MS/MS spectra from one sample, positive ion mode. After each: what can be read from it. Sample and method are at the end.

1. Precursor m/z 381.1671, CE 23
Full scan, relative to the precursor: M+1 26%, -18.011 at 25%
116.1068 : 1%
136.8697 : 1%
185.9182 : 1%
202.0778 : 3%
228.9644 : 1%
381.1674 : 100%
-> Ion formula probably C21H26NaO5+. This ion alone may not settle the call. RT 1291 s.

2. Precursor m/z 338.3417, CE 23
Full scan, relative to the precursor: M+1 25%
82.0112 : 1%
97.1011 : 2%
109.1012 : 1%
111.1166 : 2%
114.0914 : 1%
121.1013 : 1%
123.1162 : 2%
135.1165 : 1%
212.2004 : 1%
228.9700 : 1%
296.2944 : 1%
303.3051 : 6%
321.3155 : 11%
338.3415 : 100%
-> A weak lead: FA 22:1 amide, C22H43NO, [M+H]+. RT 1289 s.
Peaks: m/z 97.1011 C7H13+; m/z 109.1012 C8H13+; m/z 111.1166 C8H15+; m/z 114.0914 C6H12NO+; m/z 121.1013 C9H13+; m/z 123.1162 C9H15+; m/z 135.1165 C10H15+; m/z 212.2004 C13H26NO+ (loss of C9H18); m/z 296.2944 C19H38NO+ (loss of C3H6); m/z 303.3051 C22H39+ (loss of H2O + NH3); m/z 321.3155 C22H41O+ (loss of NH3); m/z 338.3415 C22H44NO+ (precursor)

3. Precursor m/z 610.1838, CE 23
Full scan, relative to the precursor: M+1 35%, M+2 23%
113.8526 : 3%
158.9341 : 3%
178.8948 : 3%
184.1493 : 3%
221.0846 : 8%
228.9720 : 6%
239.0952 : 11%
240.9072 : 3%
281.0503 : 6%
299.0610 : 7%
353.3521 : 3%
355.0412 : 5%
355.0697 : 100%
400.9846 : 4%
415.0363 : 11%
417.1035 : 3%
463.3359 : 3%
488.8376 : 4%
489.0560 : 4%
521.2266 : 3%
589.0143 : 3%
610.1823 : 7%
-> Likely siloxane background ion. RT 1293 s.

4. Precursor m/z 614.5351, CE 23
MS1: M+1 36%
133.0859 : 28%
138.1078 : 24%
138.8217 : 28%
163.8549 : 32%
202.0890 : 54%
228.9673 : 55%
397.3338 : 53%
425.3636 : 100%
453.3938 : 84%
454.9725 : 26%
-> The ion is C36H72NO6+. This scan alone may not settle the call. RT 1294 s.

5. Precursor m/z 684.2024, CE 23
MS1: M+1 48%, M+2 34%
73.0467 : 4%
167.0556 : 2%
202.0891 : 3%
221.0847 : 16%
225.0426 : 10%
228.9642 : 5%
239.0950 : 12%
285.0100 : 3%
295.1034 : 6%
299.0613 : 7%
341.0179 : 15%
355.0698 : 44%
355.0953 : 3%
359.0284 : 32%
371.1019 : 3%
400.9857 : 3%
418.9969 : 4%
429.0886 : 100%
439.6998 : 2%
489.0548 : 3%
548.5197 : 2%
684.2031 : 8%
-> Likely siloxane background ion. RT 1288 s.

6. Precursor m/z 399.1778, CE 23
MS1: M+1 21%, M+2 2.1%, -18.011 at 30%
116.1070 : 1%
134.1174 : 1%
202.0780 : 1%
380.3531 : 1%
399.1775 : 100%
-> Ion formula probably C21H28NaO6+. This ion alone may not settle the call. RT 1290 s.

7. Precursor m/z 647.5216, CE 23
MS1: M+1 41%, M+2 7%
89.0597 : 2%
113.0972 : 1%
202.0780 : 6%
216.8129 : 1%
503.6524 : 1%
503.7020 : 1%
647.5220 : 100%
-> The ion is C38H72NaO6+. This ion alone may not settle the call. RT 1290 s.

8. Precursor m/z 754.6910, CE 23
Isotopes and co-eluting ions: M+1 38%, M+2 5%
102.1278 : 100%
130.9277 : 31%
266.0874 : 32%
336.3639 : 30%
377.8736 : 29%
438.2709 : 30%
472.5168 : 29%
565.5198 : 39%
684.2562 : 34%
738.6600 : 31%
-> The ion is C46H92NO6+. RT 1288 s.

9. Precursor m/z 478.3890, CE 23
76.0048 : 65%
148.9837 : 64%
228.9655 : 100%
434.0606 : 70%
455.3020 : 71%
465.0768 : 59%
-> Ion formula probably C29H52NO4+. This scan alone may not settle the call. Much of the strong signal is not assigned to this ion. The spectrum may be mixed. RT 1293 s.

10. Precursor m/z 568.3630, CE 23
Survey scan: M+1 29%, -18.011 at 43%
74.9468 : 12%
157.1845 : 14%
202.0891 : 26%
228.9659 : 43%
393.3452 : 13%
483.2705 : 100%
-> Ion formula probably C34H50NO6+. This scan alone may not settle the call. RT 1288 s.

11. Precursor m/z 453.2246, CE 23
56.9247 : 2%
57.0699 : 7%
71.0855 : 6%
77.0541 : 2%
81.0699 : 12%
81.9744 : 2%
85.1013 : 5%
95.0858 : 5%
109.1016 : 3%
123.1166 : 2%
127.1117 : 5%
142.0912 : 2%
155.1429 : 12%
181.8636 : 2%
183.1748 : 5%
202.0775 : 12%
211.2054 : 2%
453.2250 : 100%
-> Candidate ion formulas, none certain: C20H38O9P+ (80% of fragment height); C25H34NaO6+ (80% of fragment height). Top candidate: [M+H]+ of C20H37O9P. Under C20H38O9P+: fragments: 211.2054 C14H27O+, 183.1748 C12H23O+, 155.1429 C10H19O+, 127.1117 C8H15O+, 123.1166 C9H15+, 109.1016 C8H13+, 95.0858 C7H11+, 85.1013 C6H13+, 81.0699 C6H9+, 71.0855 C5H11+, 57.0699 C4H9+. The spectrum may be mixed. RT 1291 s.

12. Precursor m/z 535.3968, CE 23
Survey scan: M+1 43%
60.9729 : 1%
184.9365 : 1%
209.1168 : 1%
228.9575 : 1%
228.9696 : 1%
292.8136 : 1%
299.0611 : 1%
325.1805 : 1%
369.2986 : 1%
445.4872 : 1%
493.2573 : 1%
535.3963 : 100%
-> Ion formula probably C30H56NaO6+. This ion alone may not settle the call. RT 1289 s.

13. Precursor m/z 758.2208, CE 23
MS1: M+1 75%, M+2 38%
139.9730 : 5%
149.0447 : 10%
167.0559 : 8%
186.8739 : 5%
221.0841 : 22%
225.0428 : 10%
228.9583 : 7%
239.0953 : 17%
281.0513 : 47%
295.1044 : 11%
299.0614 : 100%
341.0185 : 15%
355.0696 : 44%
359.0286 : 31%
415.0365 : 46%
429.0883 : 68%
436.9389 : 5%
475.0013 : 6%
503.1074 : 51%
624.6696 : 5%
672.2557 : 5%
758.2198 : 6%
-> No annotation. RT 1289 s.

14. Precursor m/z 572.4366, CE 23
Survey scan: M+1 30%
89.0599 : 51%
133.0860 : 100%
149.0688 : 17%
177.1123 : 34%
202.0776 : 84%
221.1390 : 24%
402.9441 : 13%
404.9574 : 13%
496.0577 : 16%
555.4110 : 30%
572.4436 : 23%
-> [M+NH4]+ of C28H58O10; a weak lead is CCCCCCCCCCOCCOCCOCCOCCOCCOCCOCCOCCOCCO or something close to it. RT 1290 s.
Candidates for C28H58O10 [M+NH4]+, with the chance of each: CCCCCCCCCCOCCOCCOCCOCCOCCOCCOCCOCCOCCO: 0.41; CC(C)CCCCCCCOCCOCCOCCOCCOCCOCCOCCOCCOCCO: 0.04; none of these: 0.55
Peaks: m/z 89.0599 C4H9O2+; m/z 133.0860 C6H13O3+; m/z 177.1123 C8H17O4+; m/z 221.1390 C10H21O5+; m/z 555.4110 C28H59O10+ (loss of NH3)

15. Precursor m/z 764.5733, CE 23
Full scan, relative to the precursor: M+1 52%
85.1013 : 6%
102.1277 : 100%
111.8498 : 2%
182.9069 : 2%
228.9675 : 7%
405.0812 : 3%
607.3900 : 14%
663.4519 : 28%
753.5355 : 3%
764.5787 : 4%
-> No confident match or formula. RT 1289 s.

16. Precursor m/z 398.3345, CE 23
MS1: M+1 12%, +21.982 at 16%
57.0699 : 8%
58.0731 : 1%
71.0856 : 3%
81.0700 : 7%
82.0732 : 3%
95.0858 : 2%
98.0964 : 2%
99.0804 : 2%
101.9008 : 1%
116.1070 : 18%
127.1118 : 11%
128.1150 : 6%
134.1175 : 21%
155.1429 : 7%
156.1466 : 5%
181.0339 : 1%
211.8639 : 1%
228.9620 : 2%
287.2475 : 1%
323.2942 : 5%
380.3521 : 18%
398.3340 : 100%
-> The ion is C24H45O4+. What was isolated is the M+1 isotope of that ion. RT 1287 s.

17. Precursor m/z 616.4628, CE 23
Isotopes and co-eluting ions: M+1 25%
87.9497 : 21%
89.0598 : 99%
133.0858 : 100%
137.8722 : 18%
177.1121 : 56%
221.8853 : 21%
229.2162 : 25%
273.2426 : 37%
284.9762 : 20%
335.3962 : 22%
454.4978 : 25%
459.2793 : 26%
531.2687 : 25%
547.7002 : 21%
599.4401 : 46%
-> [M+NH4]+ of C30H62O11; a weak lead is CCCCCCCCCCOCCOCCOCCOCCOCCOCCOCCOCCOCCOCCO or something close to it. Class: Organooxygen compounds. RT 1294 s.
Candidates for C30H62O11 [M+NH4]+, with the chance of each: CCCCCCCCCCOCCOCCOCCOCCOCCOCCOCCOCCOCCOCCO: 0.49; CCCCCCCCCCC(O)COCCOCCOCCOCCOCCOCCOCCOCCOCCO: 0.03; none of these: 0.48
Peaks: m/z 89.0598 C4H9O2+; m/z 133.0858 C6H13O3+; m/z 177.1121 C8H17O4+; m/z 229.2162 C14H29O2+; m/z 273.2426 C16H33O3+; m/z 459.2793 C20H43O11+ (loss of C10H23N)

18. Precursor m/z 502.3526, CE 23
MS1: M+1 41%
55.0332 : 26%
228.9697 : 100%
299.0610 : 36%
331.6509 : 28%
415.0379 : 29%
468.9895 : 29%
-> Likely siloxane background ion. This scan alone may not settle the call. RT 1289 s.

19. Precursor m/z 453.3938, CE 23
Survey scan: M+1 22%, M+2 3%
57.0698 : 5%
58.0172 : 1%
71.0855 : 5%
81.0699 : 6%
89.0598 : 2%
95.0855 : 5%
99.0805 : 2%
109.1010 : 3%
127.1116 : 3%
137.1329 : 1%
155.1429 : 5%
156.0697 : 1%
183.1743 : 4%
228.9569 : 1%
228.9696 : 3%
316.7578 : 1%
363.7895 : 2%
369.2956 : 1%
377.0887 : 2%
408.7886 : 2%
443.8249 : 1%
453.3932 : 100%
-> Ion formula probably C28H53O4+. RT 1289 s.
Peaks: m/z 57.0698 C4H9+; m/z 71.0855 C5H11+; m/z 81.0699 C6H9+; m/z 95.0855 C7H11+; m/z 99.0805 C6H11O+; m/z 109.1010 C8H13+; m/z 127.1116 C8H15O+; m/z 137.1329 C10H17+; m/z 155.1429 C10H19O+; m/z 183.1743 C12H23O+; m/z 453.3932 C28H53O4+ (precursor)

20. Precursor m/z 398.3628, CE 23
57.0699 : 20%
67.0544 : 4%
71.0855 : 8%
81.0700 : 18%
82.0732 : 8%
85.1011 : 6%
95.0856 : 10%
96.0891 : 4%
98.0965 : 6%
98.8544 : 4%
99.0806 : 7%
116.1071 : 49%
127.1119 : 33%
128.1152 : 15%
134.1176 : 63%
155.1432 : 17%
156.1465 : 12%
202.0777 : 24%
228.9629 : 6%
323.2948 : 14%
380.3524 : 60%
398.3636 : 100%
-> A weak lead: FA 18:1 amide of diisopropanolamine, C24H47NO3, [M+H]+. The spectrum may be mixed. RT 1291 s.
Peaks: m/z 57.0699 C4H9+; m/z 67.0544 C5H7+; m/z 71.0855 C5H11+; m/z 81.0700 C6H9+; m/z 85.1011 C6H13+; m/z 95.0856 C7H11+; m/z 98.0965 C6H12N+; m/z 99.0806 C6H11O+; m/z 116.1071 C6H14NO+; m/z 127.1119 C8H15O+; m/z 134.1176 C6H16NO2+; m/z 155.1432 C10H19O+; m/z 323.2948 C21H39O2+ (loss of C3H9NO); m/z 380.3524 C24H46NO2+ (loss of H2O); m/z 398.3636 C24H48NO3+ (precursor)

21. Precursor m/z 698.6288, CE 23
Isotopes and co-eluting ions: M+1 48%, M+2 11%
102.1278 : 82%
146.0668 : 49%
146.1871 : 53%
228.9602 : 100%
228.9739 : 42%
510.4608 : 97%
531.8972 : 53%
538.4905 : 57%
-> The ion is C42H84NO6+. This scan alone may not settle the call. RT 1293 s.

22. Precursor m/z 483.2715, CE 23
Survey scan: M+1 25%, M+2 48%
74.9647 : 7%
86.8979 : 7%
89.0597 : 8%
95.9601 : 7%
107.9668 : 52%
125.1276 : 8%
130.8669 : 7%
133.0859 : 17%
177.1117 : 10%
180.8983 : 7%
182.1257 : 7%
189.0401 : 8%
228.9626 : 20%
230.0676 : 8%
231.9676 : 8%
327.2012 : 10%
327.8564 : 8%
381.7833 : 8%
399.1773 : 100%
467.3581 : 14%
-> No confident match or formula. RT 1294 s.

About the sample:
Organism or sample type: Homo sapiens
MS platform: Thermo Orbitrap Exploris 240
Preparation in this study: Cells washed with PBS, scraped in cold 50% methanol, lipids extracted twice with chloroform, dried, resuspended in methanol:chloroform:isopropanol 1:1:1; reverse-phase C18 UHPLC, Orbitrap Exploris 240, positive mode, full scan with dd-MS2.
This injection: material: cultured fibroblast cells; treatment: mock infection; time: 24 hours post infection; strain: HFF-hTERT fibroblasts; chromatography: Reversed phase; Phenomenex Kinetex C18 (100 x 2.1mm,2.6um)
Dataset: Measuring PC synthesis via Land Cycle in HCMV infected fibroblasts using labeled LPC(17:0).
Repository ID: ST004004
